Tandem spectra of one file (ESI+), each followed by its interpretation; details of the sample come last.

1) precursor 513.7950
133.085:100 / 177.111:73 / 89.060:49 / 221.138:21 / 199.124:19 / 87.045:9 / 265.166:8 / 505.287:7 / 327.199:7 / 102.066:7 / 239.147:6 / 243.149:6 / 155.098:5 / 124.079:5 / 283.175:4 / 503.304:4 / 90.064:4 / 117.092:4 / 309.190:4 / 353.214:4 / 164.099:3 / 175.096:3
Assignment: Low-mass fragments fit 89.060 C4H9O2+, 87.045 C4H7O2+. Often a marker: 89.060 (polyethylene glycol unit); isomers are possible. RT = 3.5 min

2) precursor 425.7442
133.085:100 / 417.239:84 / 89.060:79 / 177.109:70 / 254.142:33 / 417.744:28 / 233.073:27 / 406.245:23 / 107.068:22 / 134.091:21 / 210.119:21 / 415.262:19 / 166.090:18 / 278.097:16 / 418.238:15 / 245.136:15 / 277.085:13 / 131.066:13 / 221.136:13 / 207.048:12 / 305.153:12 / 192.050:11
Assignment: Low-mass fragments fit 89.060 C4H9O2+. Often a marker: 89.060 (polyethylene glycol unit); isomers are possible. RT = 3.3 min

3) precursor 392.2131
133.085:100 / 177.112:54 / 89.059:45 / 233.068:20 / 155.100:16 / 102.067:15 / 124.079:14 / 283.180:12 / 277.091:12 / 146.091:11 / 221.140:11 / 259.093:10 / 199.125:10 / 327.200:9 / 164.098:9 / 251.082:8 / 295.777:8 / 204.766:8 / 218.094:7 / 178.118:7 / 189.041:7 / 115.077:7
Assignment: Low-mass fragments fit 115.077 C6H11O2+, 89.059 C4H9O2+. Often a marker: 89.059 (polyethylene glycol unit); isomers are possible. RT = 3.6 min

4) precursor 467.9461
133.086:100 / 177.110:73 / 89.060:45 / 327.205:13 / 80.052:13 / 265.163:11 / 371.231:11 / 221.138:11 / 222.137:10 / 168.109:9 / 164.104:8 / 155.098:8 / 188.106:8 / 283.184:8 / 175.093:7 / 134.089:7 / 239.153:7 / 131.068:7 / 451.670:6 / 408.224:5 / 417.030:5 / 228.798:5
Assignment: Low-mass fragments fit 89.060 C4H9O2+. Often a marker: 89.060 (polyethylene glycol unit); isomers are possible. Candidate ion formulas, none certain: C13H18BrCl2KN3O4+, score 0.33. RT = 3.8 min

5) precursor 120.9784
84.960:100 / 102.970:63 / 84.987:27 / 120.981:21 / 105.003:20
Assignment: Likely inorganic or metal-containing ion. This scan alone may not settle the call. Confidence 0.78. RT = 4.1 min

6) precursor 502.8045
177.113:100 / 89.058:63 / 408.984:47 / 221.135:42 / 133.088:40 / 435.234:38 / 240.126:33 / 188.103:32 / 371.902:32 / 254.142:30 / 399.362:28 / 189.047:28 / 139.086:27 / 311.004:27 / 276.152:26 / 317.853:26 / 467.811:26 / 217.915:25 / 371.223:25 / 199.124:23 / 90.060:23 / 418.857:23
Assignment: Low-mass fragments fit 89.058 C4H9O2+. Often a marker: 89.058 (polyethylene glycol unit); isomers are possible. RT = 3.5 min

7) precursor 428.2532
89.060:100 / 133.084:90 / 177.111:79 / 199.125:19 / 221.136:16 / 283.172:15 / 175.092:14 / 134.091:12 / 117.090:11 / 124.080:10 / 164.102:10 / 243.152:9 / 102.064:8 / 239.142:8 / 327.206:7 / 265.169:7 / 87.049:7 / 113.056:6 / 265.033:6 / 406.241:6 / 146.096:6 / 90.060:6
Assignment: Low-mass fragments fit 102.064 C3H8N3O+, 89.060 C4H9O2+. Often a marker: 89.060 (polyethylene glycol unit); isomers are possible. RT = 3.3 min

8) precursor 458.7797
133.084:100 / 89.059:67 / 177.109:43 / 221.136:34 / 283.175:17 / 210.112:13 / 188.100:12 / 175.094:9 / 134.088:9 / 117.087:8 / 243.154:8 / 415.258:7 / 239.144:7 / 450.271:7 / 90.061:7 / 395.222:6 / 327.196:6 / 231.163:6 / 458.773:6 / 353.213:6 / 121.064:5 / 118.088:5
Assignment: Low-mass fragments fit 118.088 C5H12NO2+, 89.059 C4H9O2+. Often a marker: 89.059 (polyethylene glycol unit); isomers are possible. RT = 3.4 min

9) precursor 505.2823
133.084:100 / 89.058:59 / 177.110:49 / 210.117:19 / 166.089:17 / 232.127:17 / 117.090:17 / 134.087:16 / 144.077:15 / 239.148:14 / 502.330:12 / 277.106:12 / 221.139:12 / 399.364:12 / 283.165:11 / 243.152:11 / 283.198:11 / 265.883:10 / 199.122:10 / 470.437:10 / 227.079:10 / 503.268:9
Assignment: Best ion formula, uncertain: C21H45O13+. This scan alone may not settle the call. Some main peaks are unassigned, so the spectrum may be mixed. RT = 3.5 min

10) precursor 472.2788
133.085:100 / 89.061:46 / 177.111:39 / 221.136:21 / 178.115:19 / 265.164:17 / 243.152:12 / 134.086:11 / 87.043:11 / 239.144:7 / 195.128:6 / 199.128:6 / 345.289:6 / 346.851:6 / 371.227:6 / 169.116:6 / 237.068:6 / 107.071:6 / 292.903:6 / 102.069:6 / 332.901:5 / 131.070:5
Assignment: Best ion formula, uncertain: C20H42NO11+. This scan alone may not settle the call. Confidence 0.71. RT = 3.4 min.
Annotated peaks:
  m/z 371.227 C16H35O9+
  m/z 265.164 C12H25O6+
  m/z 239.144 C17H19O+
  m/z 177.111 C8H17O4+
  m/z 133.085 C6H13O3+
  m/z 131.070 C6H11O3+
  m/z 107.071 C4H11O3+
  m/z 89.061 C4H9O2+
  m/z 87.043 C4H7O2+

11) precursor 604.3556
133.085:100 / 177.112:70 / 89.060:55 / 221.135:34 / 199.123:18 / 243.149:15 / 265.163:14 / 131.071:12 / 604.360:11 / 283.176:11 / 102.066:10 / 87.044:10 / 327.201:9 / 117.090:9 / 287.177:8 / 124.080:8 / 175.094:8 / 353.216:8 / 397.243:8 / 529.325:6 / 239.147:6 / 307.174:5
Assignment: Low-mass fragments fit 89.060 C4H9O2+, 87.044 C4H7O2+. Often a marker: 89.060 (polyethylene glycol unit); isomers are possible. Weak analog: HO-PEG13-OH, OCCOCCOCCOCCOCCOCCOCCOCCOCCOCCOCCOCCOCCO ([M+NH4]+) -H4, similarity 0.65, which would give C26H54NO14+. RT = 3.6 min

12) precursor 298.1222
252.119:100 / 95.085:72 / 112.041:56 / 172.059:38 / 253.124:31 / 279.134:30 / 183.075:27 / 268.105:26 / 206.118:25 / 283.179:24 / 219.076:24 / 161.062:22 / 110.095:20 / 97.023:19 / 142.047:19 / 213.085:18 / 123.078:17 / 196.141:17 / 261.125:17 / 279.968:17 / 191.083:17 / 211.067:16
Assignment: Losses from the precursor: CH2O2 to 252.119. Low-mass fragments fit 112.041 C5H6NO2+. RT = 3.3 min

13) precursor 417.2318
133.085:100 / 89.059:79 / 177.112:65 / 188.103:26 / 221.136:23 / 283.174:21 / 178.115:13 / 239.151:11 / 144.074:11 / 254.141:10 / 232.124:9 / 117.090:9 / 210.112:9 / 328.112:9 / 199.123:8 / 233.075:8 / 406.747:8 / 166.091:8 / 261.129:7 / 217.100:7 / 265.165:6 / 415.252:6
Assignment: Low-mass fragments fit 89.059 C4H9O2+. Often a marker: 89.059 (polyethylene glycol unit); isomers are possible. RT = 3.3 min

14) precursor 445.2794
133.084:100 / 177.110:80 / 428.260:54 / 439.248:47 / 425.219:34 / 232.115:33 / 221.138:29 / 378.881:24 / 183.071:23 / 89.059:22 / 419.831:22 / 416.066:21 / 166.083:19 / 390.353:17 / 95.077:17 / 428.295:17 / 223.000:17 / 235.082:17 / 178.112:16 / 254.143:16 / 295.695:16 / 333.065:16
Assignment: Low-mass fragments fit 89.059 C4H9O2+. Often a marker: 89.059 (polyethylene glycol unit); isomers are possible. RT = 3.3 min

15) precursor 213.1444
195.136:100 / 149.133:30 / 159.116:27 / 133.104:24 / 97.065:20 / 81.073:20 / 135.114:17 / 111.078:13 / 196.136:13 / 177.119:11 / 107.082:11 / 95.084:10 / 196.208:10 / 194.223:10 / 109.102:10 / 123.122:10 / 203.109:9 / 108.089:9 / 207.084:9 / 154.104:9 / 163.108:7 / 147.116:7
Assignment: Low-mass fragments fit 149.133 C11H17+, 109.102 C8H13+. RT = 4.2 min

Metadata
Organism or sample type: Homo sapiens
Instrument: maXis
This injection: method: C18 reverse phase, ESI positive, maXis; material: facial skin swab; extract: ethanol-water 1:1; clinical group: healthy
Data set: Shiseido skin samples
Tags: skin, beauty products
Accession: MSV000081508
